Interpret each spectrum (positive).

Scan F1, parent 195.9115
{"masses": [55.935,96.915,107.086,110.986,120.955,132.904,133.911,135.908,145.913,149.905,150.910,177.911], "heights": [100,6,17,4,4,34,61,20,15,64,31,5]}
Reads as inorganic or metal-containing ion. (p = 0.80).

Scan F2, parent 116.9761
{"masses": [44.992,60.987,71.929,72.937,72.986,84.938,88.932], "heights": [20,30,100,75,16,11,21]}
Reads as inorganic or metal-containing ion. (p = 0.80).

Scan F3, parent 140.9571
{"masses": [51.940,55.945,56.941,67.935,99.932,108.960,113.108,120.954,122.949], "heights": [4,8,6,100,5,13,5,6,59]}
Reads as inorganic or metal-containing ion. (p = 0.80).

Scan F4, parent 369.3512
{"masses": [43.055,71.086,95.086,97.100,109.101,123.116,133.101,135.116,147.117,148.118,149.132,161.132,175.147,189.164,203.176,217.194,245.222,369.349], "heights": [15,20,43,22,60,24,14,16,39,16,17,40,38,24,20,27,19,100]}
[M+H-H2O]+ of C27H46O; probably Cholesterol, CC(C)CCCC(C)C1CCC2C3CC=C4CC(O)CCC4(C)C3CCC12C or a near isomer. (p = 0.82).
Structure candidates, most likely first: Cholesterol, CC(C)CCCC(C)C1CCC2C3CC=C4CC(O)CCC4(C)C3CCC12C as [M+H-H2O]+ (0.25); 5-beta-cholestan-3-beta,6-beta-diol, CC(C)CCCC(C)C1CCC2C3CC(O)C4CC(O)CCC4(C)C3CCC12C as [M+H-2H2O]+ (0.06); CC(C)=CCCC(C)C1CCC2C3CC=C4CCCCC4(C)C3CCC12C as [M+H]+ (0.05); CCCCCCC(C)C1CCC2C3CC=C4CC(O)CCC4(C)C3CCC12C as [M+H-H2O]+ (0.04); CC(C)CCCC(C)C1CCC2C3CC(O)C45CC4CCC5(C)C3CCC12C as [M+H-H2O]+ (0.03); other (0.57)

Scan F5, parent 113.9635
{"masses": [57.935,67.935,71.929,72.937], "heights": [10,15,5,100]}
Reads as inorganic or metal-containing ion. (p = 0.80).

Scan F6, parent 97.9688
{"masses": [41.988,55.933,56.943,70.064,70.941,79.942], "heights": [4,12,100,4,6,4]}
Reads as inorganic or metal-containing ion. (p = 0.80).

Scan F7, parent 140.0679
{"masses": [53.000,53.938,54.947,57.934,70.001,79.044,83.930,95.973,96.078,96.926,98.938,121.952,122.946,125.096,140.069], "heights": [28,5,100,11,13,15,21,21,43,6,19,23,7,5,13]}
Mass differences fit CO2 to 96.078. Formula: undetermined. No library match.

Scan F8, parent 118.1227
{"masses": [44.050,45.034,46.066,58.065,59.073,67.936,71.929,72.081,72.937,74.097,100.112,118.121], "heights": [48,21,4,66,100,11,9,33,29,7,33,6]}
Mass differences fit H2O to 100.112, C2H6O to 72.081. Likely N,N-Diethylethanolamine, CCN(CC)CCO (C6H15NO, [M+H]+). Class: Organonitrogen compounds. (p = 0.79).
Structure candidates for C6H15NO [M+H]+, most likely first: N,N-Diethylethanolamine, CCN(CC)CCO (0.79); other (0.21)

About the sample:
Source: Homo sapiens
MS platform: 6545 Q-TOF LC/MS
Data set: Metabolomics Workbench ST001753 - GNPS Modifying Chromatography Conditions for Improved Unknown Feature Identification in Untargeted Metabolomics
